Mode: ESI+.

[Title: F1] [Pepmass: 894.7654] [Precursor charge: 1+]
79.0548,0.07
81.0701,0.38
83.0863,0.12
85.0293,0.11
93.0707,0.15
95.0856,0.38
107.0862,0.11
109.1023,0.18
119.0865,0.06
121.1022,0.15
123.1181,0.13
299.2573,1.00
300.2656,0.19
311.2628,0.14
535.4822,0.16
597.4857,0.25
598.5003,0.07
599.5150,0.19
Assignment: Small ions: 95.0856 C7H11+, 81.0701 C6H9+, 79.0548 C6H7+. Formula: undetermined. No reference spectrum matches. Observed at 387 s.

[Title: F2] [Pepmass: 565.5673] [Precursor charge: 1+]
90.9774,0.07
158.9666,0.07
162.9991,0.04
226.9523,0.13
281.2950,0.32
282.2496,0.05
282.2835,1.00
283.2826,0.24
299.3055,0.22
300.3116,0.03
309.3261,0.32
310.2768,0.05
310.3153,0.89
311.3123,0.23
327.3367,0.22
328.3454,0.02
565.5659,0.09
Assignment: The ion is C36H73N2O2+. A better scan would help confirm this. Some main peaks are unassigned, so the spectrum may be mixed. Observed at 388 s.

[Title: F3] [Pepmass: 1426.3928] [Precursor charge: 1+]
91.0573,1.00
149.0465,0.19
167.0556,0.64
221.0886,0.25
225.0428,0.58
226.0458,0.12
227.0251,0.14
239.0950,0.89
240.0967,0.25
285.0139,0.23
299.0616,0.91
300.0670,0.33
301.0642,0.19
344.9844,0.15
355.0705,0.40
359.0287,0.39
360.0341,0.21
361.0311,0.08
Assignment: Likely siloxane background ion. Observed at 389 s.

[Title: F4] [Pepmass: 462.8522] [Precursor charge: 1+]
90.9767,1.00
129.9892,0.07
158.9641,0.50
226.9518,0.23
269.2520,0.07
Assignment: Likely salt cluster ion: C4H8O10Cl2Na6K+. Observed at 390 s.

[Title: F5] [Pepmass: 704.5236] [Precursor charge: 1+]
79.0552,0.04 C6H7+
81.0700,0.32 C6H9+
83.0856,0.12 C6H11+
85.1013,0.10 C6H13+
93.0708,0.08 C7H9+
95.0856,0.39 C7H11+
96.0891,0.04
97.1011,0.06 C7H13+
107.0858,0.05 C8H11+
109.1013,0.17 C8H13+
121.1014,0.05 C9H13+
123.1168,0.10 C9H15+
169.0260,0.14 C4H10O5P+
263.2368,0.05 C18H31O+
447.3480,0.04
575.5035,1.00 C37H67O4+ (CH8NO4P lost)
576.5070,0.52
577.5152,0.14
Assignment: C38H75NO8P+; most likely C38H71O8P as [M+NH4]+. No structure assigned. Likely class: Glycerophospholipids. Observed at 390 s.
Chance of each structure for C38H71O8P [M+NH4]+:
- CCCCCC=CCC=CCCCCCCCC(=O)OC(COC(=O)CCCCCCCCCCCCCCC)COP(=O)(O)OC (30%)
- CCCCCC=CCC=CCCCCCCCC(=O)OCC(COP(=O)(O)OC)OC(=O)CCCCCCCCCCCCCCC (in silico) (4%)
- something else (66%)

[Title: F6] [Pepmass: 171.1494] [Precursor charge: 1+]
78.0584,0.01
83.0865,0.10 C6H11+ (C3H8N2O lost)
85.0765,0.02
89.0710,0.70 C3H9N2O+ (C6H10 lost)
90.0752,0.02
90.9774,0.04
98.0114,0.02
100.1120,0.44 C6H14N+ (C3H5NO lost)
101.1163,0.02
129.9876,0.29
130.0622,0.06
131.0821,0.02
171.1492,1.00 C9H19N2O+ (precursor)
Assignment: C9H19N2O+; most likely C9H18N2O as [M+H]+. No structure assigned. A better scan would help confirm this. Observed at 391 s.

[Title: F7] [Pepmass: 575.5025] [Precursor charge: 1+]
81.0700,0.66 C6H9+
83.0863,0.26 C6H11+
85.1020,0.13 C6H13+
93.0704,0.12 C7H9+
95.0855,0.83 C7H11+
97.1020,0.13 C7H13+
105.0005,0.72
107.0863,0.09 C8H11+
109.1022,0.31
119.0869,0.35
123.1182,0.26
129.9893,0.35
133.0657,0.07 C9H9O+
133.1021,0.07 C10H13+
239.2403,0.07
265.9659,0.11
447.3501,0.10
575.5027,1.00 C37H67O4+ (precursor)
Assignment: Best ion formula, uncertain: C37H67O4+. The call may need more than this one scan. Observed at 391 s.

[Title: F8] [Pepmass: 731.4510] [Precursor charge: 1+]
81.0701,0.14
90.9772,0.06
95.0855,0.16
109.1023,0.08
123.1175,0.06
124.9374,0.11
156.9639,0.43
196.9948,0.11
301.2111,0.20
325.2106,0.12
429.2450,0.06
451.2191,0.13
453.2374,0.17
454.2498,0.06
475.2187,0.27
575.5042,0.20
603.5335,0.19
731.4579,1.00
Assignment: Small ions: 95.0855 C7H11+, 81.0701 C6H9+. Formula: undetermined. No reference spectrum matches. Observed at 392 s.

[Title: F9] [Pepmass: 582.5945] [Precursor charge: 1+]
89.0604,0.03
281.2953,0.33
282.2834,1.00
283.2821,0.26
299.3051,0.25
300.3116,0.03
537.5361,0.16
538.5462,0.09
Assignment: Best ion formula, uncertain: C36H76N3O2+. Some main peaks are unassigned, so the spectrum may be mixed. Observed at 393 s.

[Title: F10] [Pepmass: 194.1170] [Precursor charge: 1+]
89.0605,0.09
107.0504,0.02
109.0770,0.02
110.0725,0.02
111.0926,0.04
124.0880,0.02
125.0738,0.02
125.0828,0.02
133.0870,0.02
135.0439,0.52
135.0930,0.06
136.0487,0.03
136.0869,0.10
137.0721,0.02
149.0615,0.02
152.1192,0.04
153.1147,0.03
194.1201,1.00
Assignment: Mass differences fit C3H9N to 135.0439. Small ions: 136.0869 C7H10N3+. Formula: undetermined. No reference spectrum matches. Observed at 395 s.

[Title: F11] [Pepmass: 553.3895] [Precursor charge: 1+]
263.1978,0.05 C15H28NaO2+
313.1800,1.00 C15H30NaO3S+
314.1831,0.18
315.1771,0.04
553.3892,0.46 C30H58NaO5S+ (precursor)
Assignment: C30H58NaO5S+; most likely C30H58O5S as [M+Na]+. No structure assigned. Observed at 396 s.
Chance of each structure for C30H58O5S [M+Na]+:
- Didodecyl 3,3'-sulphinylbispropionate, CCCCCCCCCCCCOC(=O)CC[S+]([O-])CCC(=O)OCCCCCCCCCCCC (37%)
- something else (63%)

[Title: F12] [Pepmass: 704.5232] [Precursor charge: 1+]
79.0545,0.05 C6H7+
81.0700,0.22 C6H9+
83.0856,0.10 C6H11+
85.1013,0.09 C6H13+
93.0699,0.06 C7H9+
95.0855,0.30 C7H11+
97.1012,0.06 C7H13+
109.1012,0.15 C8H13+
112.9997,0.04
121.1024,0.04
123.1168,0.08 C9H15+
137.1329,0.04 C10H17+
169.0262,0.08 C4H10O5P+
239.2377,0.04 C16H31O+
447.3483,0.04
575.5034,1.00 C37H67O4+ (CH8NO4P lost)
576.5068,0.49
577.5148,0.19
Assignment: C38H75NO8P+; most likely C38H71O8P as [M+NH4]+. No structure assigned. Likely class: Glycerophospholipids. Observed at 396 s.
Chance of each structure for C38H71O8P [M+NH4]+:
- CCCCCC=CCC=CCCCCCCCC(=O)OC(COC(=O)CCCCCCCCCCCCCCC)COP(=O)(O)OC (30%)
- CCCCCC=CCC=CCCCCCCCC(=O)OCC(COP(=O)(O)OC)OC(=O)CCCCCCCCCCCCCCC (in silico) (4%)
- something else (66%)

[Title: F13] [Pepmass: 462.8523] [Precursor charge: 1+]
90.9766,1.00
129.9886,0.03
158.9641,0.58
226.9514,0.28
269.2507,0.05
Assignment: Likely salt cluster ion: C4H8O10Cl2Na6K+. Observed at 398 s.

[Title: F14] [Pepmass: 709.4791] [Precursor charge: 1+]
81.0701,0.14 C6H9+
83.0864,0.04 C6H11+
93.0709,0.03
95.0855,0.13 C7H11+
109.1015,0.07 C8H13+
121.1027,0.03
123.1183,0.04
134.9817,1.00 CH5NaO4P+
453.2367,0.06 C22H39NaO6P+
495.2643,0.06
496.2783,0.03
575.5030,0.16
576.5064,0.08
597.4851,0.68
598.4883,0.41
599.4985,0.11
607.4058,0.04
709.4780,0.27 C38H71NaO8P+ (precursor)
Assignment: Tentatively CCCCCC=CCC=CCCCCCCCCCC(=O)OC(COC(=O)CCCCCCCCCCCCC)COP(=O)(O)OC or a related isomer (C38H71O8P, [M+Na]+). Likely class: Glycerophospholipids. Observed at 398 s.
Chance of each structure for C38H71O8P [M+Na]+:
- CCCCCC=CCC=CCCCCCCCC(=O)OC(COC(=O)CCCCCCCCCCCCCCC)COP(=O)(O)OC (21%)
- CCCC=CCC=CCCCCCCCC(=O)OC(COC(=O)CCCCCCCCCCCCCCCCC)COP(=O)(O)OC (4%)
- CCCCCC=CCC=CCCCCCCCCCC(=O)OC(COC(=O)CCCCCCCCCCCCC)COP(=O)(O)OC (3%)
- CCCCCCC=CCC=CCCCCCCCC(=O)OC(COC(=O)CCCCCCCCCCCCCC)COP(=O)(O)OC (3%)
- something else (69%)

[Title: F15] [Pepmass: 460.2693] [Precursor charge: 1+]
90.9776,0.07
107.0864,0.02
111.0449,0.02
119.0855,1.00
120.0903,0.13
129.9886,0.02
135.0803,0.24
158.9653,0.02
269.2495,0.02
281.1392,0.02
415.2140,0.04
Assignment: Small ions: 135.0803 C9H11O+, 119.0855 C9H11+. Formula: undetermined. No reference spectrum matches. Observed at 399 s.

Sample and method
Organisms in the study include: Zea mays, Bacillus subtilis
MS platform: Q-Exactive
Study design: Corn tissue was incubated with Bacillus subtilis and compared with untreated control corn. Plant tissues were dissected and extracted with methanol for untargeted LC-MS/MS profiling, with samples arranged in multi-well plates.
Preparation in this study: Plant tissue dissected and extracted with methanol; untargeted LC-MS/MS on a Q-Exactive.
Extract: methanol
Dataset: Corn-Bacillus Interaction V
